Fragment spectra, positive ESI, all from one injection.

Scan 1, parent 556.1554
strong (>30%): 136.061 [C5H6N5+]
medium (5-30%): 109.035 168.823 225.085 394.401
Assignment: Tentatively Cc1cn(C2CC(OP(=O)(O)OCC3OC(n4cnc5c(N)ncnc54)CC3O)C(CO)O2)c(=O)[nH]c1=O (C20H26N7O10P, [M+H]+). (p = 0.69). RT = 3.2 min.
Candidates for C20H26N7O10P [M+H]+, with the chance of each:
69% Cc1cn(C2CC(OP(=O)(O)OCC3OC(n4cnc5c(N)ncnc54)CC3O)C(CO)O2)c(=O)[nH]c1=O
31% not listed

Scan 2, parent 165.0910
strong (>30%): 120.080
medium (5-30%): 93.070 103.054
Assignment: Fragments with one fitting formula: 120.080 C8H10N+, 103.054 C8H7+, 93.070 C7H9+. Often a marker: 120.080 (phenylalanine immonium); isomers are possible. RT = 3.8 min

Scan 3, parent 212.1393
strong (>30%): 111.044 [C6H7O2+] 125.059 [C7H9O2+] 134.060 [C8H8NO+] 149.059 153.054 166.086 [C9H12NO2+]
medium (5-30%): 93.033 [C6H5O+] 95.049 [C6H7O+] 106.064 [C7H8N+] 109.075 [C6H9N2+] 121.064 [C8H9O+] 122.060 [C7H8NO+] 153.066 194.080
Assignment: Composition C10H18N3O2+; not identified further. Another ion of the same compound would help confirm this. (p = 0.91). RT = 2.7 min

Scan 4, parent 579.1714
strong (>30%): 255.065 [C15H11O4+]
weak (<5%): 255.034 255.096 447.147
Assignment: Best ion formula, uncertain: C27H31O14+. (p = 0.88). RT = 4.3 min.
Candidates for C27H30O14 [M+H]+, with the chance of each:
12% O=c1c(-c2ccc(O)cc2)coc2cc(OC3OC(CO)C(OC4OC(CO)C(O)C(O)C4O)C(O)C3O)ccc12
88% not listed

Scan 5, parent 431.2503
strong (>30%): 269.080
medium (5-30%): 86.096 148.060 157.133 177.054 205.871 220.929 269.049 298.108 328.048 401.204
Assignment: Best ion formula, uncertain: C19H35N4O7+. This spectrum alone may not be enough to confirm it. Much of the strong signal is not assigned to this ion. RT = 2.2 min

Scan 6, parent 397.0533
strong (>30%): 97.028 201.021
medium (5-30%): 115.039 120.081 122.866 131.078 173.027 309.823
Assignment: Fragments with one fitting formula: 120.081 C8H10N+, 115.039 C5H7O3+, 97.028 C5H5O2+. Ranked ion formulas (unconfirmed): C16H17N2O6S2+ (score 0.09, explains 79%). RT = 2.1 min

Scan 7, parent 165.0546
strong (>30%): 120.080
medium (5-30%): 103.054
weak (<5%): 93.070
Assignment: Fragments with one fitting formula: 103.054 C8H7+. RT = 3.8 min

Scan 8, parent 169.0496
strong (>30%): 127.038 [C6H7O3+] 155.033 [C7H7O4+]
medium (5-30%): 81.095 105.050 112.015 114.055 114.971
Assignment: Likely formula C8H8O4 ([M+H]+, ion C8H9O4+). (p = 0.71). RT = 2.2 min.
Candidates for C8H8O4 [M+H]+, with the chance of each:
14% 2,6-Dimethoxyquinone, COC1=CC(=O)C=C(OC)C1=O
4% 2,5-Dimethoxy-1,4-benzoquinone, COC1=CC(=O)C(OC)=CC1=O
82% not listed

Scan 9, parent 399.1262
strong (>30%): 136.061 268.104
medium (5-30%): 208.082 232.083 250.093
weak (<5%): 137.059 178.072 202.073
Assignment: Ranked ion formulas (unconfirmed): C14H19N6O8+ (score 0.78, explains 89%). Top candidate: [M+H]+ of C14H18N6O8. Under C14H19N6O8+: fragments: 268.104 C10H14N5O4+, 250.093 C10H12N5O3+, 232.083 C10H10N5O2+, 208.082 C8H10N5O2+, 178.072 C7H8N5O+, 137.059 C8H9O2+, 136.061 C5H6N5+. RT = 2.7 min

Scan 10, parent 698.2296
strong (>30%): 147.044 [C9H7O2+]
medium (5-30%): 122.060 123.044 [C7H7O2+] 164.070 [C9H10NO2+] 165.055 [C9H9O3+] 206.080 [C11H12NO3+] 291.087 309.095 [C15H17O7+] 411.034 600.388 685.341
weak (<5%): 202.895
Assignment: Best ion formula, uncertain: C31H40NO17+. (p = 0.65). RT = 4.2 min

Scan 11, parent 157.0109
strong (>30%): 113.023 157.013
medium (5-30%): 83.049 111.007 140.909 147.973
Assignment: Fragments with one fitting formula: 113.023 C5H5O3+, 111.007 C5H3O3+. RT = 2.7 min

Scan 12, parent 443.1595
strong (>30%): 122.071 [C6H8N3+] 281.106 [C12H17N4O2S+]
medium (5-30%): 123.079 [C6H9N3+•] 303.956 443.164
Assignment: Best ion formula, uncertain: C18H27N4O7S+. (p = 0.67). RT = 3.0 min.
Candidates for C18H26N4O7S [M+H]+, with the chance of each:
17% Cc1ncc(Cn2c(C)c(CCOC3OC(CO)C(O)C(O)C3O)sc2=O)c(N)n1 (in silico)
83% not listed

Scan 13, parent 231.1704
strong (>30%): 85.028 [C4H5O2+]
medium (5-30%): 84.710 86.133 86.672 87.099 95.278 97.179 137.663 139.402 162.278 173.501 173.519 204.804
Assignment: Likely formula C11H22N2O3 ([M+H]+, ion C11H23N2O3+). (p = 0.88). RT = 4.5 min.
Candidates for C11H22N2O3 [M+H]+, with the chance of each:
24% 3-butanamido-4-(trimethylammonio)butanoate, CCCC(=O)NC(CC(=O)[O-])C[N+](C)(C)C
76% not listed

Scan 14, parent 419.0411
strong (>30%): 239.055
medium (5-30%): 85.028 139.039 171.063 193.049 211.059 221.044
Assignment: Fragments with one fitting formula: 139.039 C7H7O3+, 85.028 C4H5O2+. RT = 2.9 min

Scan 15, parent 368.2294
strong (>30%): 110.071 [C5H8N3+] 164.118 [C9H14N3+] 209.139 [C10H17N4O+]
medium (5-30%): 138.066 [C6H8N3O+] 192.114 237.135 [C13H19NO3+•] 297.681
Assignment: Likely formula C17H29N5O4 ([M+H]+, ion C17H30N5O4+). (p = 0.95). RT = 4.3 min.
Candidates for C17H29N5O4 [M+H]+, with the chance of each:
17% CCC(C)C(NC(=O)C(NC(=O)C(N)Cc1cnc[nH]1)C(C)C)C(=O)O
6% CC(C)CC(NC(=O)C(NC(=O)C(N)Cc1cnc[nH]1)C(C)C)C(=O)O
77% not listed

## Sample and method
Source: Sorghum bicolor
MS platform: Orbitrap Fusion
Strain: accession PI56
Method: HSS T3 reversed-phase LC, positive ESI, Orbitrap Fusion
Material: root
Data set: Sorghum Root Metabolomics
